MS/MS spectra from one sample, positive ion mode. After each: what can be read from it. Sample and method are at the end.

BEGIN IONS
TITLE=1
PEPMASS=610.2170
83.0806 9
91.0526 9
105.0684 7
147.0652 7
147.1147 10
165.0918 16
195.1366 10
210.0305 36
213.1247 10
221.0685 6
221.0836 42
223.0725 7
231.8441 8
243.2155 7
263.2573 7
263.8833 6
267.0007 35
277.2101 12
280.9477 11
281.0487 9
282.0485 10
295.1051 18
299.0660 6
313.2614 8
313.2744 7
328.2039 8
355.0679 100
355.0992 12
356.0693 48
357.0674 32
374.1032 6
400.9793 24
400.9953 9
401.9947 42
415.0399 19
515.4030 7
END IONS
Likely siloxane background ion. This scan alone may not settle the call. Observed at 7.6 min.

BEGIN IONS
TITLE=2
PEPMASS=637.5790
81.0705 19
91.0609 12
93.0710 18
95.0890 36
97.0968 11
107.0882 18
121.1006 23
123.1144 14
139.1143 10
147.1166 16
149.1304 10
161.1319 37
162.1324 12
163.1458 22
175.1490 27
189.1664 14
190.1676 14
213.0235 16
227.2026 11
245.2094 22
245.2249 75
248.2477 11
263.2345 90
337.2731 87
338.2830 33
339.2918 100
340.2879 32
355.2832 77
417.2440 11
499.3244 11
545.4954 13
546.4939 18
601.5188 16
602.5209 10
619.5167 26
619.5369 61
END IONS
Best ion formula, uncertain: C40H77O5+. Observed at 7.6 min.

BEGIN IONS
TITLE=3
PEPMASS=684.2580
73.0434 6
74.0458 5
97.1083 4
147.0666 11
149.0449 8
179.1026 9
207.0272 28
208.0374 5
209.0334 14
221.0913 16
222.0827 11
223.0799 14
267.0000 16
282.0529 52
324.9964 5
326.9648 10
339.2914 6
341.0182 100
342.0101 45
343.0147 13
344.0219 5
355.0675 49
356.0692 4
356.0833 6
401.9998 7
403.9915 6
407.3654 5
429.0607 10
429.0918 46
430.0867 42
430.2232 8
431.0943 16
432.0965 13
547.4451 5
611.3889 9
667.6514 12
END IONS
Not annotated. Observed at 7.7 min.

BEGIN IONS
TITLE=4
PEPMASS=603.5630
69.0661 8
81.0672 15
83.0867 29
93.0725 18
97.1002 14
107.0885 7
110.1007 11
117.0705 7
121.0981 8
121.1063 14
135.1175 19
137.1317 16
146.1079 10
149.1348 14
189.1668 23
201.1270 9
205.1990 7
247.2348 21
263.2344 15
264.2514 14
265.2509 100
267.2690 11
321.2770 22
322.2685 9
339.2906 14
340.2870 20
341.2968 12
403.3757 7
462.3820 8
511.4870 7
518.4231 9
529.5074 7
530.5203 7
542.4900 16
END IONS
Unassigned. Observed at 7.8 min.

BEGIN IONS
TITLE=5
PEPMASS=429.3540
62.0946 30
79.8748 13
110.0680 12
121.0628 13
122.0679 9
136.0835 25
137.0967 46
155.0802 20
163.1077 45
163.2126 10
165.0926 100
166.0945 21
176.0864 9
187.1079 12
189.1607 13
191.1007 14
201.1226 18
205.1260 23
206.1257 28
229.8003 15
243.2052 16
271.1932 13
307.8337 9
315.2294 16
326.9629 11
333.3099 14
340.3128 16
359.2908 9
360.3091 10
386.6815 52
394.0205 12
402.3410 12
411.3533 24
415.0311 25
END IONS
No confident match or formula. Observed at 7.8 min.

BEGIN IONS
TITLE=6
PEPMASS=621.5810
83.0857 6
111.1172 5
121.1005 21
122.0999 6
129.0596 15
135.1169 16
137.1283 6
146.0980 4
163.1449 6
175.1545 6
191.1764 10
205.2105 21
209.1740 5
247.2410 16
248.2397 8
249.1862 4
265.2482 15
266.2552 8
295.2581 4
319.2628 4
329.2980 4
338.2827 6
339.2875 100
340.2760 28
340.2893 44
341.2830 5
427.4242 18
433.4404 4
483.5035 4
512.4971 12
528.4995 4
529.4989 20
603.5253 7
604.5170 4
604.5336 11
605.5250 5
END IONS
Best ion formula, uncertain: C40H77O4+. Observed at 7.9 min.

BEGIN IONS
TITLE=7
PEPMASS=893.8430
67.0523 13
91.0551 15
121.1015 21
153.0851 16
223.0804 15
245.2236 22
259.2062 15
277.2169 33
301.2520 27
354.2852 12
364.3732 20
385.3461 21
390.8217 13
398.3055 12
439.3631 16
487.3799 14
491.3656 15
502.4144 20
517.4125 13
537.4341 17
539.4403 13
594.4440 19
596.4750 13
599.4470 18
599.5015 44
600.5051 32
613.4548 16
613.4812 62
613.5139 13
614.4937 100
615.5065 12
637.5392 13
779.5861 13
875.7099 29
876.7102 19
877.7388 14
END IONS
Not annotated. Observed at 7.9 min.

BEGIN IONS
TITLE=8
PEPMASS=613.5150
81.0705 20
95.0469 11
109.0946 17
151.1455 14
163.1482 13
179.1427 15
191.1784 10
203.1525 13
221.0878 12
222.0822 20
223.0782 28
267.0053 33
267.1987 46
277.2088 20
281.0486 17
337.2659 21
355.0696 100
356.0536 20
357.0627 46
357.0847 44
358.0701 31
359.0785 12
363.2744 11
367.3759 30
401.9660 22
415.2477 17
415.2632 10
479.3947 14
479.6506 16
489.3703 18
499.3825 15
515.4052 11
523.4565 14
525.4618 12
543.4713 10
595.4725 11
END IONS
No annotation. Observed at 8.0 min.

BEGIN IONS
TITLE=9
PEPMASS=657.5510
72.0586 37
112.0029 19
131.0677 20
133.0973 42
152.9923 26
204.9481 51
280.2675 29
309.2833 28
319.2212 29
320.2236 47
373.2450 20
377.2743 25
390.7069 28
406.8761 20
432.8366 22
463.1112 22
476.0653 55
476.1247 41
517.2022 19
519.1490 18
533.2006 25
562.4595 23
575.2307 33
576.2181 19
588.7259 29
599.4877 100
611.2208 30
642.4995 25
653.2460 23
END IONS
Not annotated. Observed at 8.1 min.

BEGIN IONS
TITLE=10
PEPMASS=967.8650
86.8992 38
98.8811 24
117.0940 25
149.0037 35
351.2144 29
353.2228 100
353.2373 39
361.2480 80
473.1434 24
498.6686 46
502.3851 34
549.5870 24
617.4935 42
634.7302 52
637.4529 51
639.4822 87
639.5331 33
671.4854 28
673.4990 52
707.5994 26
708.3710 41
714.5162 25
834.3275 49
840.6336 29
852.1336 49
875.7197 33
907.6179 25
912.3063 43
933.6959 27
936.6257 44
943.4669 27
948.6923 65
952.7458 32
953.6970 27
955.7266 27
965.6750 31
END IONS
Best ion formula, uncertain: C58H115N2O8+. Observed at 8.1 min.

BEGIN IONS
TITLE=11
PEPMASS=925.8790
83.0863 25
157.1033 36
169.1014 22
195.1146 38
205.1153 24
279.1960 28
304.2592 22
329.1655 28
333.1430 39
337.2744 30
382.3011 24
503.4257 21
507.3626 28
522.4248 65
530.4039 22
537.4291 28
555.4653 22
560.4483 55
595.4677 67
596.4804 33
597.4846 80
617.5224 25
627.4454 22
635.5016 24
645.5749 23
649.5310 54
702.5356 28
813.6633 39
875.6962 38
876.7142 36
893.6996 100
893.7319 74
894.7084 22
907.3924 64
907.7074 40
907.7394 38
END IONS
Unassigned. Observed at 8.2 min.

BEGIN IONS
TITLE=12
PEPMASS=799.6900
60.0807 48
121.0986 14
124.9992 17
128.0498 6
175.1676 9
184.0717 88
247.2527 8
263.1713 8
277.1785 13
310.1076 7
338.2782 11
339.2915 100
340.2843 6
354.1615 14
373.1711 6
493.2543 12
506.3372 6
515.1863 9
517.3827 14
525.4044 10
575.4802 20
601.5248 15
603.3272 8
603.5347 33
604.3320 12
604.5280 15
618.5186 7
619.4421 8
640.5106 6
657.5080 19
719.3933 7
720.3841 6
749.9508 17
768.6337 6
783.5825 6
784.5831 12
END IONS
Unknown. Observed at 8.2 min.

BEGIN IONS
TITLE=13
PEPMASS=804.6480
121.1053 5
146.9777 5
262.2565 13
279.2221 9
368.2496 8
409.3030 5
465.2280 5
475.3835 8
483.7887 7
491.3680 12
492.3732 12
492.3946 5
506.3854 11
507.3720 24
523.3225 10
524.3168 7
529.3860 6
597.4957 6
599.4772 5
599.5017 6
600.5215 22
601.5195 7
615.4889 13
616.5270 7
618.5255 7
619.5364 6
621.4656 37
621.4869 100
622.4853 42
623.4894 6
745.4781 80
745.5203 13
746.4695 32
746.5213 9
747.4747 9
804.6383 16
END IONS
Tentatively the lipid PA 42:1 (C45H87O8P, [M+NH4]+). Observed at 8.3 min.

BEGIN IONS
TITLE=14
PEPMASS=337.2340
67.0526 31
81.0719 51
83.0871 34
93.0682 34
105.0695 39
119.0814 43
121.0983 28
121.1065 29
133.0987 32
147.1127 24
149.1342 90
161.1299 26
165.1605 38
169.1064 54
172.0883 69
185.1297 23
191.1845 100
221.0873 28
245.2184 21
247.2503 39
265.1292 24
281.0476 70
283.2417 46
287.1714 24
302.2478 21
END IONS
Unknown. Observed at 8.4 min.

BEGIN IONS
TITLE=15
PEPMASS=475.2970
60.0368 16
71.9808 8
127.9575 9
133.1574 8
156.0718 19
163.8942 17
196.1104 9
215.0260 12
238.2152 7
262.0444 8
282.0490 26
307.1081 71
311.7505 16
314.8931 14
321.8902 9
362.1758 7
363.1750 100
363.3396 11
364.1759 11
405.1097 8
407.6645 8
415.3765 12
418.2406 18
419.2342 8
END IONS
Best ion formula, uncertain: C28H44O4P+. This scan alone may not settle the call. Observed at 8.4 min.

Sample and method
Study organism: Lecanicillium psalliotae
MS platform: Xevo TQ MS
Sample metadata: strain: H35
Title: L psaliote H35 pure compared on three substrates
Tags: Hyperparasite fungi
